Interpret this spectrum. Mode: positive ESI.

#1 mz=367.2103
strong (>30%): 367.2095 [C18H32NaO6+ (precursor)] 123.0807 123.0419 [C5H8NaO2+] 99.0441 [C5H7O2+] 97.0649 [C6H9O+]
medium (5-30%): 293.1728 [C15H26NaO4+ (loss of C3H6O2)] 237.1101 [C11H18NaO4+] 195.1020 [C11H15O3+] 183.0631 [C7H12NaO4+] 181.0845 [C8H14NaO3+] 179.1071 [C11H15O2+] 177.0889 [C9H14NaO2+] 139.0759 [C8H11O2+] 137.0966 125.0966 [C8H13O+] 121.1014 115.0757 [C6H11O2+] 113.0599 [C6H9O2+] 111.0807 [C7H11O+] 111.0445 [C6H7O2+] 109.1015 [C8H13+] 109.0650 [C7H9O+] 107.0857 [C8H11+] 101.0598 [C5H9O2+] 99.0808 [C6H11O+] 95.0856 [C7H11+] 81.0702 [C6H9+] 67.0547 [C5H7+]
ID: C18H32NaO6+; most likely C18H32O6 as [M+Na]+. No structure assigned. This ion alone may not settle the call. It comes off at 4.1 min.

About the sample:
Organism: Mus musculus
MS platform: Q Exactive
Run details: treatment: mono-colonized with Closhidium histolytica; material: feces
Dataset: Mono-Colonized GF Reporter Mice
Repository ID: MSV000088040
